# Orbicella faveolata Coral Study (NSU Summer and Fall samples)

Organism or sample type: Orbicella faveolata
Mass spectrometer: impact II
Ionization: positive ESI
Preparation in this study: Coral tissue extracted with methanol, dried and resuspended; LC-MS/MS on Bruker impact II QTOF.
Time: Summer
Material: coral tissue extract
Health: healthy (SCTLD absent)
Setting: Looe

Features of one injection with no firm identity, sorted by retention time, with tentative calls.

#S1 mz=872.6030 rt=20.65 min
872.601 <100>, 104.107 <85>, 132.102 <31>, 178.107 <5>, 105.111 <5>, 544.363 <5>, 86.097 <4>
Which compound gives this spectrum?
Tentative composition C54H82NO8+.
Fragment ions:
  86.097 C5H12N+
  104.107 C5H14NO+
  132.102 C6H14NO2+
  178.107 C7H16NO4+
  544.363 C32H50NO6+
  872.601 precursor

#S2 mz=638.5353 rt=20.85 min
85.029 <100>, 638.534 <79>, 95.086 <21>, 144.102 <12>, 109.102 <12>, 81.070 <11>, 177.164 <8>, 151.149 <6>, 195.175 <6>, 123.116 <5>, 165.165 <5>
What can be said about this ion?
Tentative composition C38H72NO6+. Estimated probability 0.57.
Fragment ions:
  81.070 C6H9+
  85.029 C4H5O2+
  95.086 C7H11+
  109.102 C8H13+
  123.116 C9H15+
  144.102 C7H14NO2+
  151.149 C11H19+
  165.165 C12H21+
  177.164 C13H21+
  195.175 C13H23O+
  638.534 precursor
Structure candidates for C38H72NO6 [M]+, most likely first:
  CCCCCCCCC=CCCCCCCCC(=O)OCCCCCCCCCCCCC(=O)OC(CC(=O)O)C[N+](C)(C)C (in silico): 0.10
  not listed: 0.90

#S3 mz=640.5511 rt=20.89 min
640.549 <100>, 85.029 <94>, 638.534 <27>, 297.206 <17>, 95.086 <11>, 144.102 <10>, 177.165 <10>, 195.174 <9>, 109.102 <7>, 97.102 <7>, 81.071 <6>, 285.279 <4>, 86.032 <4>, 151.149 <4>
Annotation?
Formula candidates: C38H74NO6+, score 0.87. Assuming C38H74NO6+: peaks explained: 297.206 C17H29O4+, 285.279 C18H37O2+, 195.174 C13H23O+, 177.165 C13H21+, 151.149 C11H19+, 109.102 C8H13+, 97.102 C7H13+, 95.086 C7H11+, 85.029 C4H5O2+, 81.071 C6H9+.

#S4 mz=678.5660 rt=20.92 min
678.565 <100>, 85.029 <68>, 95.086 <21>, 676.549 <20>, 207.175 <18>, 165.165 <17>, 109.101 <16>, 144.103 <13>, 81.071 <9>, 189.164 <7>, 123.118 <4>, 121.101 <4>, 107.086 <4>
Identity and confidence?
Tentative composition C41H76NO6+. This ion alone may not settle the call. Estimated probability 0.55.
Fragment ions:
  81.071 C6H9+
  85.029 C4H5O2+
  95.086 C7H11+
  107.086 C8H11+
  109.101 C8H13+
  121.101 C9H13+
  123.118 C9H15+
  144.103 C7H14NO2+
  165.165 C12H21+
  189.164 C14H21+
  207.175 C14H23O+
  678.565 precursor

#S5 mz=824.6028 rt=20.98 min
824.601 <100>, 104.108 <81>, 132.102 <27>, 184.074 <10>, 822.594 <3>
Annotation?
Tentative composition C50H82NO8+.
Fragment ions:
  104.108 C5H14NO+
  132.102 C6H14NO2+

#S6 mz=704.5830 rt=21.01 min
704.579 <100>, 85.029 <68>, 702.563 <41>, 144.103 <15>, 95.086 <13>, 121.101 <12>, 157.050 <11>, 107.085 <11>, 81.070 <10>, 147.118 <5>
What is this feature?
Low-mass fragments fit 147.118 C11H15+, 144.103 C7H14NO2+, 121.101 C9H13+, 107.085 C8H11+, 95.086 C7H11+, 85.029 C4H5O2+, 81.070 C6H9+.

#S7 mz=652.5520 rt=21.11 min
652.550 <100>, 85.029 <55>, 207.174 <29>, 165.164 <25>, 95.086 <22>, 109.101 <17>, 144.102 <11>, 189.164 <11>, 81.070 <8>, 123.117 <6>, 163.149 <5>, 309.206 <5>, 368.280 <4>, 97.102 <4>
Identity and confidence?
C39H74NO6+; most likely C39H74NO6 as [M]+. No structure assigned. This scan alone may not settle the call. Estimated probability 0.75.
Fragment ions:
  81.070 C6H9+
  85.029 C4H5O2+
  95.086 C7H11+
  97.102 C7H13+
  109.101 C8H13+
  123.117 C9H15+
  144.102 C7H14NO2+
  163.149 C12H19+
  165.164 C12H21+
  189.164 C14H21+
  207.174 C14H23O+
  309.206 C18H29O4+
  368.280 C21H38NO4+
  652.550 precursor

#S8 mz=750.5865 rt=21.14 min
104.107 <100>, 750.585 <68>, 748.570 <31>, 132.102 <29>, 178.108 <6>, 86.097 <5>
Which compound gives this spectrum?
C44H80NO8+; most likely C44H79NO8 as [M+H]+. No structure assigned. Class: Glycerolipids. Estimated probability 0.84.
Fragment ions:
  86.097 C5H12N+
  104.107 C5H14NO+
  132.102 C6H14NO2+
  178.108 C7H16NO4+
  750.585 precursor

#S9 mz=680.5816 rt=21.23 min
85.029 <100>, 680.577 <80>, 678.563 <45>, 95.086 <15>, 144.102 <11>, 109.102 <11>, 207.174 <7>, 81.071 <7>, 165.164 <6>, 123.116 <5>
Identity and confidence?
Formula candidates: C41H78NO6+, score 0.83. Assuming C41H78NO6+: fragment formulas: 207.174 C14H23O+, 165.164 C12H21+, 123.116 C9H15+, 109.102 C8H13+, 95.086 C7H11+, 85.029 C4H5O2+, 81.071 C6H9+.

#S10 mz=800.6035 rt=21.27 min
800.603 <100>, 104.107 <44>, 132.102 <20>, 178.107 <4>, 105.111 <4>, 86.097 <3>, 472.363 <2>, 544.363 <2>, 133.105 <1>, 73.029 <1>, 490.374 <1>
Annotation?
Tentative composition C48H82NO8+.
Fragment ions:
  86.097 C5H12N+
  104.107 C5H14NO+
  132.102 C6H14NO2+
  178.107 C7H16NO4+
  472.363 C26H50NO6+
  544.363 C32H50NO6+
  800.603 precursor

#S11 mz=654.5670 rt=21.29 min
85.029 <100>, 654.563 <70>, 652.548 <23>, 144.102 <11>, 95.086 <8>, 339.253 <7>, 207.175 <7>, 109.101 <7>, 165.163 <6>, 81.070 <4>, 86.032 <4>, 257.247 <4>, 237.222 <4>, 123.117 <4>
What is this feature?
Formula candidates: C39H76NO6+, score 0.75. Assuming C39H76NO6+: main product ions: 339.253 C20H35O4+, 257.247 C16H33O2+, 207.175 C14H23O+, 165.163 C12H21+, 109.101 C8H13+, 95.086 C7H11+, 85.029 C4H5O2+, 81.070 C6H9+.

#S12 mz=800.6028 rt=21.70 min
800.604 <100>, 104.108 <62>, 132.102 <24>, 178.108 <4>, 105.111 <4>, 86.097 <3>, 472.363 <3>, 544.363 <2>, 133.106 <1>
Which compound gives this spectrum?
Tentative composition C48H82NO8+.
Fragment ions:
  86.097 C5H12N+
  104.108 C5H14NO+
  132.102 C6H14NO2+
  178.108 C7H16NO4+
  472.363 C26H50NO6+
  800.604 precursor

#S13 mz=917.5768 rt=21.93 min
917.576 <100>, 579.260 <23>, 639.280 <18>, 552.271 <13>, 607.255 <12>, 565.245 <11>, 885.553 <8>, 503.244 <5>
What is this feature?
C56H77N4O7+; most likely C56H76N4O7 as [M+H]+. No structure assigned. Class: Tetrapyrroles and derivatives. This scan alone may not settle the call. Estimated probability 0.74.
Fragment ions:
  552.271 C30H38N3O7+
  565.245 C33H33N4O5+
  579.260 C34H35N4O5+
  607.255 C35H35N4O6+
  639.280 C36H39N4O7+
  885.553 C55H73N4O6+ (loss of CH4O)
  917.576 precursor
Structure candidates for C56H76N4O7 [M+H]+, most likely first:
  C=Cc1c(C)c2cc3nc(c4c5nc(cc6[nH]c(cc1[nH]2)c(C)c6CC)C(C)=C5C(=O)OC4(OC)C(=O)OC)C(CCC(=O)OCC=C(C)CCCC(C)CCCC(C)CCCC(C)C)C3C: 0.29
  C=Cc1c2[nH]c(c1C)C=C1N=C(C(=C(O)C(=O)OC)C3=NC(=CC4=NC(=C2)C(C)=C4CC)C(C)=C3C(=O)OC)C(CCC(=O)OCC=C(C)CCCC(C)CCCC(C)CCCC(C)C)C1C: 0.20
  not listed: 0.51

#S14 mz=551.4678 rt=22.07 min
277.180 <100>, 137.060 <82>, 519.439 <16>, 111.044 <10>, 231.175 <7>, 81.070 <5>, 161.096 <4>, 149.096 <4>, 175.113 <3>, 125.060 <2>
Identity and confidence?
Formula candidates: C34H63O5+, score 0.84. Assuming C34H63O5+: assigned ions: 519.439 C33H59O4+, 277.180 C17H25O3+, 231.175 C16H23O+, 161.096 C11H13O+, 149.096 C10H13O+, 137.060 C8H9O2+, 111.044 C6H7O2+, 81.070 C6H9+.

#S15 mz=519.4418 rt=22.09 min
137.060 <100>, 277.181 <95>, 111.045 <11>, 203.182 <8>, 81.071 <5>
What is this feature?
Formula candidates: C33H59O4+, score 0.77. The first would be C33H58O4 as [M+H]+. Assuming C33H59O4+: assigned ions: 277.181 C17H25O3+, 137.060 C8H9O2+, 111.045 C6H7O2+, 81.071 C6H9+.

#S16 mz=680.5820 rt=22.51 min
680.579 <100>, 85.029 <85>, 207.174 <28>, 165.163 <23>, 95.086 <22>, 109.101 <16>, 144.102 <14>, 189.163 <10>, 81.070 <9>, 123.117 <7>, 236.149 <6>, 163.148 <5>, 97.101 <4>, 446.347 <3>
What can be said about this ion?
Formula candidates: C41H78NO6+, score 0.77. Assuming C41H78NO6+: main product ions: 236.149 C10H22NO5+, 207.174 C14H23O+, 189.163 C14H21+, 165.163 C12H21+, 163.148 C12H19+, 123.117 C9H15+, 109.101 C8H13+, 97.101 C7H13+, 95.086 C7H11+, 85.029 C4H5O2+, 81.070 C6H9+.

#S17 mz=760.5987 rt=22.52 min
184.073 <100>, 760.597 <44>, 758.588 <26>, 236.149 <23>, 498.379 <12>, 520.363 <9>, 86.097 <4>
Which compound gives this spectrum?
Tentative composition C41H83N3O7P+. This scan alone may not settle the call. Estimated probability 0.74.
Fragment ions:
  86.097 C5H12N+
  760.597 precursor

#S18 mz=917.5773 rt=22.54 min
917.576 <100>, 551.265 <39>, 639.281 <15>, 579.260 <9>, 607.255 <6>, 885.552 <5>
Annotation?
Tentatively C=Cc1c(C)c2cc3nc(c4c5nc(cc6[nH]c(cc1[nH]2)c(C)c6CC)C(C)=C5C(=O)OC4(OC)C(=O)OC)C(CCC(=O)OCC=C(C)CCCC(C)CCCC(C)CCCC(C)C)C3C or a related isomer (C56H76N4O7, [M+H]+). This scan alone may not settle the call. Estimated probability 0.60.
Fragment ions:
  551.265 C33H35N4O4+
  579.260 C34H35N4O5+
  607.255 C35H35N4O6+
  639.281 C36H39N4O7+
  885.552 C55H73N4O6+ (loss of CH4O)
  917.576 precursor
Structure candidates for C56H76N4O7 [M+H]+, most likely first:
  C=Cc1c(C)c2cc3nc(c4c5nc(cc6[nH]c(cc1[nH]2)c(C)c6CC)C(C)=C5C(=O)OC4(OC)C(=O)OC)C(CCC(=O)OCC=C(C)CCCC(C)CCCC(C)CCCC(C)C)C3C: 0.60
  not listed: 0.40

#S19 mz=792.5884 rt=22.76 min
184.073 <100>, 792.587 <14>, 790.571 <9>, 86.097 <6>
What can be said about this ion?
Tentative composition C46H83NO7P+. Class: Glycerophospholipids. Estimated probability 0.67.
Fragment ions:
  86.097 C5H12N+
  792.587 precursor

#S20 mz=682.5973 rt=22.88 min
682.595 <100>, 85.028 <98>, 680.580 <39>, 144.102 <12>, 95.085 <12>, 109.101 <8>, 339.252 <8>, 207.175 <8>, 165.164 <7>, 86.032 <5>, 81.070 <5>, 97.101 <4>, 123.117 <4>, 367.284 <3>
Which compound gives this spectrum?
Formula candidates: C41H80NO6+, score 0.83. Assuming C41H80NO6+: assigned ions: 339.252 C20H35O4+, 207.175 C14H23O+, 165.164 C12H21+, 109.101 C8H13+, 97.101 C7H13+, 95.085 C7H11+, 85.028 C4H5O2+, 81.070 C6H9+.

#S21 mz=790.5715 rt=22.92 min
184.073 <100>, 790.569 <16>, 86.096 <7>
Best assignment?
Tentative composition C46H81NO7P+. This scan alone may not settle the call. Estimated probability 0.73.
Fragment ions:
  86.096 C5H12N+
  790.569 precursor

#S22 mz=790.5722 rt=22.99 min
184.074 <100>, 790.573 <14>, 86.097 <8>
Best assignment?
Tentative composition C46H81NO7P+. This scan alone may not settle the call. Estimated probability 0.82.
Fragment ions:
  86.097 C5H12N+
  790.573 precursor

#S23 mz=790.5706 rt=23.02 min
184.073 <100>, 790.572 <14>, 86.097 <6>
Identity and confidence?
Tentative composition C46H81NO7P+. This scan alone may not settle the call. Estimated probability 0.82.
Fragment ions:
  86.097 C5H12N+
  790.572 precursor

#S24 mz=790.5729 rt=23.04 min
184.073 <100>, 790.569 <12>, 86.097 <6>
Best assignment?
Tentative composition C46H81NO7P+. Class: Glycerophospholipids. This scan alone may not settle the call. Estimated probability 0.90.
Fragment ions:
  86.097 C5H12N+
  790.569 precursor

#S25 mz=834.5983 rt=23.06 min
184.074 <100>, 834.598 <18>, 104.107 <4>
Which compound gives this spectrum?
C48H85NO8P+; most likely C48H84NO8P as [M+H]+. No structure assigned. Class: Glycerophospholipids. Estimated probability 0.95.

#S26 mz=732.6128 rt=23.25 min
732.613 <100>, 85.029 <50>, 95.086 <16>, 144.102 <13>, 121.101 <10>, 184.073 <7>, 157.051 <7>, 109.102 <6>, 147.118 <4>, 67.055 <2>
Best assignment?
Formula candidates: C45H82NO6+, score 0.73. Assuming C45H82NO6+: fragments: 157.051 C7H9O4+, 147.118 C11H15+, 121.101 C9H13+, 109.102 C8H13+, 95.086 C7H11+, 85.029 C4H5O2+, 67.055 C5H7+.

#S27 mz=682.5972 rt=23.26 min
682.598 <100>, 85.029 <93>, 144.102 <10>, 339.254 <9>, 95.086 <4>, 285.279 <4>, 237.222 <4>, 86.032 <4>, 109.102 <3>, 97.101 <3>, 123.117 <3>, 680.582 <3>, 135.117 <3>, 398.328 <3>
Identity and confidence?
Formula candidates: C41H80NO6+, score 0.80. Assuming C41H80NO6+: assigned ions: 339.254 C20H35O4+, 285.279 C18H37O2+, 237.222 C16H29O+, 95.086 C7H11+, 85.029 C4H5O2+.

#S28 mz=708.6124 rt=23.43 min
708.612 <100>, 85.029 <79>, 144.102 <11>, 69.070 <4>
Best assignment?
Tentative composition C43H82NO6+. Class: Fatty Acyls. Estimated probability 0.73.
Fragment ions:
  69.070 C5H9+
  85.029 C4H5O2+
  144.102 C7H14NO2+
  708.612 precursor

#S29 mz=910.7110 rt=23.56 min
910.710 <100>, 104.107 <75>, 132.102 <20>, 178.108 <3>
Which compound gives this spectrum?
Tentative composition C56H96NO8+.
Fragment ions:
  104.107 C5H14NO+
  132.102 C6H14NO2+
  178.108 C7H16NO4+
  910.710 precursor
